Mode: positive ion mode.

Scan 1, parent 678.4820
> 10 % at m/z 59.0613 / 87.0447 [C4H7O2+] / 88.1129 / 89.0604 [C4H9O2+] / 133.0864 [C6H13O3+] / 177.1131 [C8H17O4+] / 184.0742 [C9H12O4+•].
≤ 10 % at m/z 60.0262 / 71.0863 [C5H11+] / 91.9320 / 98.0173 / 102.1283 / 104.1076 / 131.0706 [C6H11O3+] / 209.1817 / 297.8324 / 410.4980 / 427.2592 [C19H39O10+] / 471.4821 [C30H63O3+] / 661.4415.
Assignment: C35H68NO11+; most likely C35H64O11 as [M+NH4]+. No structure assigned. A better scan would help confirm this. (p = 0.85). Retention time: 162 s.
Possible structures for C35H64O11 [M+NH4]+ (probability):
  CCCCCCCCCc1ccc(OCCOCCOCCOCCOCCOCCOCCOCCOCCOCCO)cc1 (0.39)
  CCCCCCC(C)(C)c1ccc(OCCOCCOCCOCCOCCOCCOCCOCCOCCOCCO)cc1 (0.05)
  CCCCCCCCCc1ccccc1OCCOCCOCCOCCOCCOCCOCCOCCOCCOCCO (0.03)
  CC(C)C(C)CC(C)(C)c1ccc(OCCOCCOCCOCCOCCOCCOCCOCCOCCOCCO)cc1 (0.03)
  other (0.50)

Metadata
Source: Homo sapiens
MS platform: Q-Exactive
Preparation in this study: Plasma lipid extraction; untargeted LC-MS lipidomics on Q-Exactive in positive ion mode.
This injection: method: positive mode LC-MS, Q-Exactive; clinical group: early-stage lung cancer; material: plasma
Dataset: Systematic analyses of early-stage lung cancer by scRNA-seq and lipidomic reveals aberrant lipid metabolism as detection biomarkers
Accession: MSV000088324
